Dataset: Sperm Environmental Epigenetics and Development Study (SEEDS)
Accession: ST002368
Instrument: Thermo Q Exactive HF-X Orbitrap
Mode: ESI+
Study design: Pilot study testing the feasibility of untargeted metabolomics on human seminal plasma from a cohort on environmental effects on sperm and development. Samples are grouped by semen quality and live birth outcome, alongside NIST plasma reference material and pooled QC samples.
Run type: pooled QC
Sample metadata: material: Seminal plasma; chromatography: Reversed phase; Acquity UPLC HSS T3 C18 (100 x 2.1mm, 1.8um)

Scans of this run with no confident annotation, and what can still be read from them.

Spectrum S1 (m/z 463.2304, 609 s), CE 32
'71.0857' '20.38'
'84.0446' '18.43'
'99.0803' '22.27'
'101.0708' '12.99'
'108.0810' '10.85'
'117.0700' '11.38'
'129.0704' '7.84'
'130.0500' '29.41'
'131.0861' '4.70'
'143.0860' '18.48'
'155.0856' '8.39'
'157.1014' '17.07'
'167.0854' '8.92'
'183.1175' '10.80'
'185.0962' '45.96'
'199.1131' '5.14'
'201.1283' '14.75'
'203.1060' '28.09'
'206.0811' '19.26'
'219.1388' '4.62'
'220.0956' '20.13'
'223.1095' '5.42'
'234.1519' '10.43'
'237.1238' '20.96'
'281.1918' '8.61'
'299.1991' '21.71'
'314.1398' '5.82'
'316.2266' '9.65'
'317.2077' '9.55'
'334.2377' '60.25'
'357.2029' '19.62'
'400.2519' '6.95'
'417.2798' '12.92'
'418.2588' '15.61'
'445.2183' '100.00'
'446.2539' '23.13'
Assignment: Peaks explained: 299.1991 C18H28NaO2+, 203.1060 C13H15O2+, 185.0962 C13H13O+, 99.0803 C6H11O+. Likely formula C23H36O8 ([M+Na]+, ion C23H36NaO8+). The spectrum may be mixed.

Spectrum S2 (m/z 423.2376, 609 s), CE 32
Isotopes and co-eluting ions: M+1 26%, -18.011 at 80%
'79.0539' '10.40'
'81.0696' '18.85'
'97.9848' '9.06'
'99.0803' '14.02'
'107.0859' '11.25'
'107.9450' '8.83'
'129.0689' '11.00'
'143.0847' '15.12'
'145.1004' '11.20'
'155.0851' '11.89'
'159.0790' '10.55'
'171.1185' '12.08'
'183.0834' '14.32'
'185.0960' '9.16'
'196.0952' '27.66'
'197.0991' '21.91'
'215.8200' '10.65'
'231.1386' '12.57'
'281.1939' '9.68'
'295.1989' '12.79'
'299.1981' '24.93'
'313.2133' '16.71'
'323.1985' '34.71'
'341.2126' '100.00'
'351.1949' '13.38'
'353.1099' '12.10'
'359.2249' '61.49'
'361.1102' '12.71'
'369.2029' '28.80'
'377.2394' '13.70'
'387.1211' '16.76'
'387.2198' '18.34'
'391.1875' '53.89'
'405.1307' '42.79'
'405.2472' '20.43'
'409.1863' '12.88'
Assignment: Tentative composition C23H35O7+. This scan alone may not settle the call.

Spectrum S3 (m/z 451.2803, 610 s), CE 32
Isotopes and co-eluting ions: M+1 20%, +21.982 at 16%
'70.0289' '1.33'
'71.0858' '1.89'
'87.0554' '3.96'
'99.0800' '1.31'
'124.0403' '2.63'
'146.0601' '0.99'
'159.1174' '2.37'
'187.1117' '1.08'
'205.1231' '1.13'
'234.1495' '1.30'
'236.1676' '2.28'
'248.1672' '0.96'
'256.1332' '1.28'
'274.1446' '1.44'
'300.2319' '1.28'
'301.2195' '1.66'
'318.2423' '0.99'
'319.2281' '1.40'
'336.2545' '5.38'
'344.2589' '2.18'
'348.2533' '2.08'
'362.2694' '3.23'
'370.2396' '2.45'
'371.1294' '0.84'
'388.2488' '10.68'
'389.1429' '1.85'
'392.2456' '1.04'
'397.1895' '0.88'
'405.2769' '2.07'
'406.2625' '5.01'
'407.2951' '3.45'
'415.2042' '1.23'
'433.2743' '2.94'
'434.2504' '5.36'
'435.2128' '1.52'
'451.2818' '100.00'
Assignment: Fragments: 388.2488 C23H34NO4+, 336.2545 C20H34NO3+. Likely formula C24H38N2O6 ([M+H]+, ion C24H39N2O6+).
Possible structures for C24H38N2O6 [M+H]+ (probability): CCCCCC(=O)C=CC1CCC(=O)C1CCCCCCC(=O)NC(CC(N)=O)C(=O)O (in silico), p=0.14; something else, p=0.86

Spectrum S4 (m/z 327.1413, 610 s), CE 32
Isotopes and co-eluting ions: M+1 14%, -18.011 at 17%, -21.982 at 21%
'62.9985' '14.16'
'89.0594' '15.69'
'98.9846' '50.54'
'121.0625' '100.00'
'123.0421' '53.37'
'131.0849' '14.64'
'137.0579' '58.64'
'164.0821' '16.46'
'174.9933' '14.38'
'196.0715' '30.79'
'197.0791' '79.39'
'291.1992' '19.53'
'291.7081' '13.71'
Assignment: Small ions: 89.0594 C4H9O2+. Candidate ion formulas, none certain: C14H24NaO7+ (score 0.78, explains 68%). The first would be C14H24O7 as [M+Na]+.

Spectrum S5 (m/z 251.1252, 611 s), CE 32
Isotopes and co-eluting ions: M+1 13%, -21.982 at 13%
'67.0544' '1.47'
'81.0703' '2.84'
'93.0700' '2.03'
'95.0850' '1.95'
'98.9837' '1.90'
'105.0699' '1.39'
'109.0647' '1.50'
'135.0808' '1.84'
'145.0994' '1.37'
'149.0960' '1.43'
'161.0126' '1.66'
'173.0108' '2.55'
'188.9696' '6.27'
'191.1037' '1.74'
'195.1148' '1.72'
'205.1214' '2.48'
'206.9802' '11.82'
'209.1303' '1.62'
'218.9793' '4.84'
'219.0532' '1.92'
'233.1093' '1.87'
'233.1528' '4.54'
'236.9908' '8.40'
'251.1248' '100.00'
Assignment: Losses from the precursor: C2H4O2 to 191.1037. Small ions: 95.0850 C7H11+, 93.0700 C7H9+, 81.0703 C6H9+.

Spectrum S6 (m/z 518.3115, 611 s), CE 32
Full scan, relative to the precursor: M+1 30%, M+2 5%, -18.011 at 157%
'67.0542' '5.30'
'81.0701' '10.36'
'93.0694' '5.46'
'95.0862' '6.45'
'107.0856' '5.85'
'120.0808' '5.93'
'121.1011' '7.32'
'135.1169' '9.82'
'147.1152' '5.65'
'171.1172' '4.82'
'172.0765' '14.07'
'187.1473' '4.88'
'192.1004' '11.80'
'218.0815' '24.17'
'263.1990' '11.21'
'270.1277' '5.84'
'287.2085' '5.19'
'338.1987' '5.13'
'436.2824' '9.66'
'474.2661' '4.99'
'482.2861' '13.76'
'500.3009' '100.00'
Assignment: Losses from the precursor: H2O to 500.3009. Fragments: 500.3009 C29H42NO6+, 218.0815 C12H12NO3+, 172.0765 C11H10NO+, 135.1169 C10H15+, 121.1011 C9H13+, 81.0701 C6H9+. Likely formula C29H43NO7 ([M+H]+, ion C29H44NO7+).

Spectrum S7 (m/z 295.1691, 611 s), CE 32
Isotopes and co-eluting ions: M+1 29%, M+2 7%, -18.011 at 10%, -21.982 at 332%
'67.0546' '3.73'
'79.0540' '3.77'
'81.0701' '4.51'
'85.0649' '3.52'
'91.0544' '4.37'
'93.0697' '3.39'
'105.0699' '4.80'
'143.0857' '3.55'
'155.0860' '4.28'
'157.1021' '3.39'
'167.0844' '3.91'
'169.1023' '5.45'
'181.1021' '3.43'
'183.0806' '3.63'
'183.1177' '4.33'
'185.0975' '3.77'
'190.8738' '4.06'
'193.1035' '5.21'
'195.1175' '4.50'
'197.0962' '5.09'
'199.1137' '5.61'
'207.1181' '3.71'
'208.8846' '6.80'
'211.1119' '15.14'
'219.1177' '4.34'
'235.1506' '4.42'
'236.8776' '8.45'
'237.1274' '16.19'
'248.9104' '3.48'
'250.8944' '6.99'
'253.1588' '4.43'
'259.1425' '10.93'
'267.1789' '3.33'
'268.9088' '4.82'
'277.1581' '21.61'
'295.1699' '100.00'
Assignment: Losses from the precursor: H2O to 277.1581, C2H2O to 253.1588. Tentative composition C20H23O2+.

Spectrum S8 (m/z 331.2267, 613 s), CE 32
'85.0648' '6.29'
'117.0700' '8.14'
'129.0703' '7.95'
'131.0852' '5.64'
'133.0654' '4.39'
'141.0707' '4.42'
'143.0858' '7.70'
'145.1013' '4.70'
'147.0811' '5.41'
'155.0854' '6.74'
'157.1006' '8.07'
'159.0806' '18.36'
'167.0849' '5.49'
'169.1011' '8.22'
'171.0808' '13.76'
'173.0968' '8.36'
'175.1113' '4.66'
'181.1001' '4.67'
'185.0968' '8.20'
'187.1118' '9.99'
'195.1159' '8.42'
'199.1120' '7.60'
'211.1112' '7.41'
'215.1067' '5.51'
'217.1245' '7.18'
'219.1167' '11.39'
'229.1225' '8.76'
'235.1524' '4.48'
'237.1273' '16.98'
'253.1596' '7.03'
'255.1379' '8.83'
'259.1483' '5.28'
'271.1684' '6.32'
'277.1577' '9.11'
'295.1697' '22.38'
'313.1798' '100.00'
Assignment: The ion is C21H31O3+. This ion alone may not settle the call. Some main peaks are unassigned, so the spectrum may be mixed. The spectrum may be mixed.
